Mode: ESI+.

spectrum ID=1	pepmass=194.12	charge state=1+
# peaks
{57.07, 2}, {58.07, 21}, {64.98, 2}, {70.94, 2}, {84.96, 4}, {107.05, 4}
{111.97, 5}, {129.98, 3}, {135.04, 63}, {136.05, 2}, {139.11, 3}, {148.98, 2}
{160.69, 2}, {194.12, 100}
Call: Tentatively (4-carboxyphenyl)methyl-trimethylazanium, C[N+](C)(C)Cc1ccc(C(=O)O)cc1 (C11H16NO2, [M]+). A better scan would help confirm this. Confidence 0.53. It comes off at 6.1 min.
Possible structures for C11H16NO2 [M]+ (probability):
  (4-carboxyphenyl)methyl-trimethylazanium, C[N+](C)(C)Cc1ccc(C(=O)O)cc1, p=0.53
  (3-carboxyphenyl)methyl-trimethylazanium, C[N+](C)(C)Cc1cccc(C(=O)O)c1, p=0.06
  other, p=0.41

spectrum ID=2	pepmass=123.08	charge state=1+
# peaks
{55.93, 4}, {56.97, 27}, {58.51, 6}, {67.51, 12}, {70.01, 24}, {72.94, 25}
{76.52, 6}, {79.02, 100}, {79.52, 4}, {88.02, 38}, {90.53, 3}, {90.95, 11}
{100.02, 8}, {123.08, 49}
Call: The ion is C8H11O+. A better scan would help confirm this. It comes off at 6.2 min.

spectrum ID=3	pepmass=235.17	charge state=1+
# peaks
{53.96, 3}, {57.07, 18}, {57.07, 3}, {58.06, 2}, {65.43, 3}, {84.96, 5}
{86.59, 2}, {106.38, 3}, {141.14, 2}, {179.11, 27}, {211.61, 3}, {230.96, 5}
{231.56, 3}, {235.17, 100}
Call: Likely formula C15H22O2 ([M+H]+, ion C15H23O2+). A better scan would help confirm this. Confidence 0.74. It comes off at 6.3 min.
Possible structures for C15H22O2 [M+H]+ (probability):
  3,5-Ditert-butyl-4-hydroxybenzaldehyde, CC(C)(C)c1cc(C=O)cc(C(C)(C)C)c1O, p=0.28
  3,5-Di-tert-butylsalicylaldehyde, CC(C)(C)c1cc(C=O)c(O)c(C(C)(C)C)c1, p=0.07
  1-(4-butoxyphenyl)pentan-1-one, CCCCOc1ccc(C(=O)CCCC)cc1, p=0.06
  other, p=0.59

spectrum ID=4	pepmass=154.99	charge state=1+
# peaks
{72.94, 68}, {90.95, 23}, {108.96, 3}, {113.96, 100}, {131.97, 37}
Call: Likely inorganic or metal-containing ion. A better scan would help confirm this. Confidence 0.69. It comes off at 6.3 min.

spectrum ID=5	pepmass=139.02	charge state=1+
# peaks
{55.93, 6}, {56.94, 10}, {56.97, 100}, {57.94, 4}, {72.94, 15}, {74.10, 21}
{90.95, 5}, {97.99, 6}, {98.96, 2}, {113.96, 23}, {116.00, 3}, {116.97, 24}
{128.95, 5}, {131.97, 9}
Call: Likely inorganic or metal-containing ion. A better scan would help confirm this. Confidence 0.78. It comes off at 6.4 min.

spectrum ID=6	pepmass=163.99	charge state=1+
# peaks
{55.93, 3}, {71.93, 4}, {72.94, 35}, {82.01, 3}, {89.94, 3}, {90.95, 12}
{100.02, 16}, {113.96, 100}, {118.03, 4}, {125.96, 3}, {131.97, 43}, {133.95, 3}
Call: Likely iron adduct ion: FeC5H6N3+. A better scan would help confirm this. Confidence 0.86. It comes off at 6.4 min.

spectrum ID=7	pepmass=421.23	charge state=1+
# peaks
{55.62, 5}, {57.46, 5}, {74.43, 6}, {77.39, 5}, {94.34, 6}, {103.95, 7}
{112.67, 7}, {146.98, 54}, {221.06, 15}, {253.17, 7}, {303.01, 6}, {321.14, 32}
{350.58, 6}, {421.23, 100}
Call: Tentatively Tri(butoxyethyl)phosphate, CCCCOCCOP(=O)(OCCOCCCC)OCCOCCCC (C18H39O7P, [M+Na]+). Likely class: Organic phosphoric acids and derivatives. A better scan would help confirm this. Confidence 0.60. It comes off at 6.6 min.
Possible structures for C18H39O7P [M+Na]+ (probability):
  Tri(butoxyethyl)phosphate, CCCCOCCOP(=O)(OCCOCCCC)OCCOCCCC, p=0.68
  other, p=0.32

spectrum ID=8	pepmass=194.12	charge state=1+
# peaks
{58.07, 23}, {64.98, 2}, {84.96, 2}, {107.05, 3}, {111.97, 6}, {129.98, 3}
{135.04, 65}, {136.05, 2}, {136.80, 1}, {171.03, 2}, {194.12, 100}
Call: Tentatively (4-carboxyphenyl)methyl-trimethylazanium, C[N+](C)(C)Cc1ccc(C(=O)O)cc1 (C11H16NO2, [M]+). A better scan would help confirm this. Confidence 0.52. It comes off at 6.6 min.
Possible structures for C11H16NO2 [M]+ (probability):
  (4-carboxyphenyl)methyl-trimethylazanium, C[N+](C)(C)Cc1ccc(C(=O)O)cc1, p=0.52
  (3-carboxyphenyl)methyl-trimethylazanium, C[N+](C)(C)Cc1cccc(C(=O)O)c1, p=0.06
  other, p=0.42

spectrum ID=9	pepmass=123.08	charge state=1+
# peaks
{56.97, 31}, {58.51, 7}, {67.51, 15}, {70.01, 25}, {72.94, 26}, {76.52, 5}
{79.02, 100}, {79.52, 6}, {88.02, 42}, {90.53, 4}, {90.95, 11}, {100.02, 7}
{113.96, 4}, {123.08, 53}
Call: Ion formula probably C8H11O+. A better scan would help confirm this. It comes off at 6.8 min.

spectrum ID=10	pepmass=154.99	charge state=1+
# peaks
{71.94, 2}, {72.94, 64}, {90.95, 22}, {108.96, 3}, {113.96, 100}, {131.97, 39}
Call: Likely inorganic or metal-containing ion. A better scan would help confirm this. Confidence 0.61. It comes off at 6.8 min.

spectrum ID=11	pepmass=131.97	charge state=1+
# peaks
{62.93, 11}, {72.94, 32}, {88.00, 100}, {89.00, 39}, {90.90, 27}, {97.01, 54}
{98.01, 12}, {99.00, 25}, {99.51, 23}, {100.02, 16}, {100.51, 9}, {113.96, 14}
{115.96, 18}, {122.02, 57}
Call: Likely inorganic or metal-containing ion. A better scan would help confirm this. Confidence 0.78. It comes off at 6.8 min.

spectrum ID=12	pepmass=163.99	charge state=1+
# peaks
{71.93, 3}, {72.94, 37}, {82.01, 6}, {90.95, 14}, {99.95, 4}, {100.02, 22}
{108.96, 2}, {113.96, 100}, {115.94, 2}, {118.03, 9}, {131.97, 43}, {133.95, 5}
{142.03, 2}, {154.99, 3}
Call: Likely iron adduct ion: FeC5H6N3+. A better scan would help confirm this. Confidence 0.84. It comes off at 6.9 min.

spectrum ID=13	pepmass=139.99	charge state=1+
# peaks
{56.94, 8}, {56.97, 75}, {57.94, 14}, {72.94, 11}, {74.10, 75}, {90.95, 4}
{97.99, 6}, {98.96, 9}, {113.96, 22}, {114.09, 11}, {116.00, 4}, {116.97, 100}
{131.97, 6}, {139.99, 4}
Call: Likely inorganic or metal-containing ion. A better scan would help confirm this. Confidence 0.78. It comes off at 7.0 min.

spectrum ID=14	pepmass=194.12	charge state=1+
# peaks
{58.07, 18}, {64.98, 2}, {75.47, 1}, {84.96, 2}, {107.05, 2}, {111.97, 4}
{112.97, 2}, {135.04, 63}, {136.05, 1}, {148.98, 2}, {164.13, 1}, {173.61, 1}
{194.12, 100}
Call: Tentatively (4-carboxyphenyl)methyl-trimethylazanium, C[N+](C)(C)Cc1ccc(C(=O)O)cc1 (C11H16NO2, [M]+). A better scan would help confirm this. Confidence 0.52. It comes off at 7.1 min.
Possible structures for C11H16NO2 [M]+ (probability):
  (4-carboxyphenyl)methyl-trimethylazanium, C[N+](C)(C)Cc1ccc(C(=O)O)cc1, p=0.52
  (3-carboxyphenyl)methyl-trimethylazanium, C[N+](C)(C)Cc1cccc(C(=O)O)c1, p=0.06
  other, p=0.42

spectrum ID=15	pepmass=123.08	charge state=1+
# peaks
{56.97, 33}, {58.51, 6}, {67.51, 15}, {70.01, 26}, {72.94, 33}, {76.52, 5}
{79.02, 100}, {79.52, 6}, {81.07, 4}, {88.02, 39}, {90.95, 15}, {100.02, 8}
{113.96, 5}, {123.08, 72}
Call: Ion formula probably C8H11O+. A better scan would help confirm this. It comes off at 7.3 min.

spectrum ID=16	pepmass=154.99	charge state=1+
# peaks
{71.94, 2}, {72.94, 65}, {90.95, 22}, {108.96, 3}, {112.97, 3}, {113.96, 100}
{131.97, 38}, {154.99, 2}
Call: Likely inorganic or metal-containing ion. A better scan would help confirm this. Confidence 0.71. It comes off at 7.3 min.

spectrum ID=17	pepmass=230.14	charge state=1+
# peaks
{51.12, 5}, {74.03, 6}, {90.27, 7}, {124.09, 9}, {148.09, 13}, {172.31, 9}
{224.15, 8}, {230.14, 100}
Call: Ion formula probably C12H16N5+. A better scan would help confirm this. It comes off at 7.4 min.

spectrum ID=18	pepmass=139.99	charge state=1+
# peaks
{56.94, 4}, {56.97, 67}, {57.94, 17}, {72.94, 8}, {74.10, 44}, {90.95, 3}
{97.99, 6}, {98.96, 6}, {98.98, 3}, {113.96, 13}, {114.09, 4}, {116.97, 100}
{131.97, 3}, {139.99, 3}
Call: Likely inorganic or metal-containing ion. A better scan would help confirm this. Confidence 0.77. It comes off at 7.5 min.

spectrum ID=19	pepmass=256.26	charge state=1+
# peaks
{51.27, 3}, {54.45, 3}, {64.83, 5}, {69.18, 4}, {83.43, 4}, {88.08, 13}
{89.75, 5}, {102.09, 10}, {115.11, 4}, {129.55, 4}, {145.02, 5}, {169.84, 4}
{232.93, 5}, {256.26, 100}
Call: The ion is C16H34NO+. A better scan would help confirm this. It comes off at 7.6 min.

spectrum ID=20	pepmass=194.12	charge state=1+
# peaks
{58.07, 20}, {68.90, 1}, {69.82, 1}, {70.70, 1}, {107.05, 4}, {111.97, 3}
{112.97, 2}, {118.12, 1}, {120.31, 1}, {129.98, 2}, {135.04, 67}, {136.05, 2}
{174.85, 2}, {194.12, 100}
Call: Tentatively (4-carboxyphenyl)methyl-trimethylazanium, C[N+](C)(C)Cc1ccc(C(=O)O)cc1 (C11H16NO2, [M]+). A better scan would help confirm this. Confidence 0.52. It comes off at 7.6 min.
Possible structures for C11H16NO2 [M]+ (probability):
  (4-carboxyphenyl)methyl-trimethylazanium, C[N+](C)(C)Cc1ccc(C(=O)O)cc1, p=0.52
  (3-carboxyphenyl)methyl-trimethylazanium, C[N+](C)(C)Cc1cccc(C(=O)O)c1, p=0.06
  other, p=0.42

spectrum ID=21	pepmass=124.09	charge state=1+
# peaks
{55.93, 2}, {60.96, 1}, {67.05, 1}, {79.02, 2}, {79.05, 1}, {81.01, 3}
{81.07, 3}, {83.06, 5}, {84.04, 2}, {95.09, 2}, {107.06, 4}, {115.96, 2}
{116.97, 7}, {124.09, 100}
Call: The ion is C6H10N3+. A better scan would help confirm this. It comes off at 7.8 min.

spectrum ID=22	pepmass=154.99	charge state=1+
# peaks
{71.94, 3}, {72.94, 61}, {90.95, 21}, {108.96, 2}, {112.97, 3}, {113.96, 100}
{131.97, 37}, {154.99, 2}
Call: Likely inorganic or metal-containing ion. A better scan would help confirm this. Confidence 0.70. It comes off at 7.9 min.

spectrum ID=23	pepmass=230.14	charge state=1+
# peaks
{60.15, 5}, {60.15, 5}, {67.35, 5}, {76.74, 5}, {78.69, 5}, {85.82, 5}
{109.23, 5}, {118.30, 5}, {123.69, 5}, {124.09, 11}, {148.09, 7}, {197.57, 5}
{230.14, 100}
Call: The ion is C12H16N5+. A better scan would help confirm this. It comes off at 7.9 min.

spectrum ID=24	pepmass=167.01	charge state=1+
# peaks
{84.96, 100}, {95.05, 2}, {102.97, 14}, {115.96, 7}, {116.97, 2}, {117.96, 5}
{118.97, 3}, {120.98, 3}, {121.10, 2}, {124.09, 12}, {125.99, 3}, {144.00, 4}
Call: Likely inorganic or metal-containing ion. A better scan would help confirm this. Confidence 0.77. It comes off at 7.9 min.

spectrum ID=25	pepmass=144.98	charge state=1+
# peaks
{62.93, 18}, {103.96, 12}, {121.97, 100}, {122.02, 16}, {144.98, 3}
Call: Likely inorganic or metal-containing ion. A better scan would help confirm this. Confidence 0.72. It comes off at 8.0 min.

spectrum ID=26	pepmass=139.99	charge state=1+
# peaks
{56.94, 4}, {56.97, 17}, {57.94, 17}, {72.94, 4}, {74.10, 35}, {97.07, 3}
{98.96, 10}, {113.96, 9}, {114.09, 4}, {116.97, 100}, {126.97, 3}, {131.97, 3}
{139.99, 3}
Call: Likely inorganic or metal-containing ion. A better scan would help confirm this. Confidence 0.72. It comes off at 8.0 min.

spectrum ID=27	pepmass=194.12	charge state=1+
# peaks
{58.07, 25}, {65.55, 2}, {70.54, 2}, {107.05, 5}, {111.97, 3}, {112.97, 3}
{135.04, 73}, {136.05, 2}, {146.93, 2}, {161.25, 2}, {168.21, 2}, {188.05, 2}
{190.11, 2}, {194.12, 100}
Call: Tentatively (4-carboxyphenyl)methyl-trimethylazanium, C[N+](C)(C)Cc1ccc(C(=O)O)cc1 (C11H16NO2, [M]+). A better scan would help confirm this. Confidence 0.51. It comes off at 8.1 min.
Possible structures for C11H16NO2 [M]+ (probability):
  (4-carboxyphenyl)methyl-trimethylazanium, C[N+](C)(C)Cc1ccc(C(=O)O)cc1, p=0.51
  (3-carboxyphenyl)methyl-trimethylazanium, C[N+](C)(C)Cc1cccc(C(=O)O)c1, p=0.06
  other, p=0.43

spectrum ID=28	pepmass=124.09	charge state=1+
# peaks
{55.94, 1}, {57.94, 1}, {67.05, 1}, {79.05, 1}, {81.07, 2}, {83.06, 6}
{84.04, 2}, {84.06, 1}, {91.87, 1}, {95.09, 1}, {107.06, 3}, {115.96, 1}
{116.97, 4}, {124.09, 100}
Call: Ion formula probably C6H10N3+. A better scan would help confirm this. It comes off at 8.3 min.

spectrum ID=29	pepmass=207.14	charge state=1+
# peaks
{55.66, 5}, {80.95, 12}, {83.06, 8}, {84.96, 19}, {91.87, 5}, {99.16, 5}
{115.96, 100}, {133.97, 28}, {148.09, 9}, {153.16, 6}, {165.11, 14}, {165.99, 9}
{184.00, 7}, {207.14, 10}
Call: The ion is C11H20NaO2+. This ion alone may not settle the call. It comes off at 8.3 min.

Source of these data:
MS platform: Q Exactive
Run type: blank
Method: C18 RP, positive, Q Exactive
Title: Pseudomonas psychrophila strain JB418 W and M
Repository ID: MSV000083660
